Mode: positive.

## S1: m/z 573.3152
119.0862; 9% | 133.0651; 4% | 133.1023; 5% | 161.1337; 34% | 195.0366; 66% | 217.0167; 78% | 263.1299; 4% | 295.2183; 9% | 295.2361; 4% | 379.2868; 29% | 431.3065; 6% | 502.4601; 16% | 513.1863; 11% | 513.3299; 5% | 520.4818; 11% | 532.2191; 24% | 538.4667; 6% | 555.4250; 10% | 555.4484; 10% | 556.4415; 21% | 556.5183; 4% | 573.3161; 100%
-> Small ions: 161.1337 C12H17+, 133.1023 C10H13+, 119.0862 C9H11+. Eluted at 3.2 min.

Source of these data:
Source: Homo sapiens
Sample: material: fasted plasma; method: positive mode QTOF; clinical group: healthy control
Title: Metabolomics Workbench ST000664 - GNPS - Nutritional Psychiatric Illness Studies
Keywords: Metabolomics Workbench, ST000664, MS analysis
